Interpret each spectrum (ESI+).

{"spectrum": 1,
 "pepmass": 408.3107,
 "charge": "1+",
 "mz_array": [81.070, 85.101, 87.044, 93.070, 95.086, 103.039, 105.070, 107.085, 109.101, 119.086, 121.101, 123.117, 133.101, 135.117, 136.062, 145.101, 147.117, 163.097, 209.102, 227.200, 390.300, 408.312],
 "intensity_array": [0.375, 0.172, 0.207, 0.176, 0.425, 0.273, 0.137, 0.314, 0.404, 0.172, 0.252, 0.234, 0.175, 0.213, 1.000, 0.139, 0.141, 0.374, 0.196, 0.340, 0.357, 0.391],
 "label": ["C6H9+", "C6H13+", "C4H7O2+", "C7H9+", "C7H11+", "C4H7O3+", "C8H9+", "C8H11+", "C8H13+", "C9H11+", "", "C9H15+", "", "C10H15+", "", "", "C11H15+", "C7H15O4+", "", "C14H27O2+", "C24H40NO3+", "C24H42NO4+ precursor"]}
ID: Tentative composition C24H42NO4+. Elutes at 10.8 min.

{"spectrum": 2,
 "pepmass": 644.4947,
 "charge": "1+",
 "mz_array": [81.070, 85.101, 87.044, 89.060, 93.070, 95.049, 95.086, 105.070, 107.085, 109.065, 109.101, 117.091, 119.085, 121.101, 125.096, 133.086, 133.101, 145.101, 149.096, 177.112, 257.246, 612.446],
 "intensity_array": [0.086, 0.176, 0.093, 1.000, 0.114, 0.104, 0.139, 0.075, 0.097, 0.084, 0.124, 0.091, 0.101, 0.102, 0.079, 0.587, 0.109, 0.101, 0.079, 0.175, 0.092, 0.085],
 "label": ["C6H9+", "C6H13+", "C4H7O2+", "C4H9O2+", "C7H9+", "C6H7O+", "C7H11+", "C8H9+", "C8H11+", "C7H9O+", "C8H13+", "C6H13O2+", "C9H11+", "", "C8H13O+", "", "", "", "C10H13O+", "C8H17O4+", "", ""]}
ID: Tentatively CCCCCCCCCCCCOCCOCCOCCOCCOCCOCCOCCOCCOCCOCCO or a related isomer (C32H66O11, [M+NH4]+). Elutes at 10.8 min.
Candidates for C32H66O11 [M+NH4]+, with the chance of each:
- CCCCCCCCCCCCOCCOCCOCCOCCOCCOCCOCCOCCOCCOCCO, p=0.69
- other, p=0.31

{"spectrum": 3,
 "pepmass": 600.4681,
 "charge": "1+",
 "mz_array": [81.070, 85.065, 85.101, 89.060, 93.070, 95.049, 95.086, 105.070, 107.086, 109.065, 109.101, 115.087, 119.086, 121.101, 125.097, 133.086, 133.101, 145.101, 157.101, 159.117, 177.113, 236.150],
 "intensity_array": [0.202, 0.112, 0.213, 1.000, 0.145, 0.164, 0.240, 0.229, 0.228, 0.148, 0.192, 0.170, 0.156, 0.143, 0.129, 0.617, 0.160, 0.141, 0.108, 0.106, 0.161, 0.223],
 "label": ["C6H9+", "C5H9O+", "C6H13+", "C4H9O2+", "C7H9+", "C6H7O+", "C7H11+", "C8H9+", "C8H11+", "C7H9O+", "C8H13+", "", "C9H11+", "", "C8H13O+", "", "", "", "C12H13+", "C12H15+", "C8H17O4+", "C10H22NO5+"]}
ID: Tentative composition C30H66NO10+. This scan alone may not settle the call. Elutes at 10.9 min.

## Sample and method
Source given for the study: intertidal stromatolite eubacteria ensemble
Instrument: Q Exactive
Material: pool water (dissolved organic matter)
Extract: methanol (100%)
Method: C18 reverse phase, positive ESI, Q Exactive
Setting: stromatolite barrage pool
Site: S7
Project: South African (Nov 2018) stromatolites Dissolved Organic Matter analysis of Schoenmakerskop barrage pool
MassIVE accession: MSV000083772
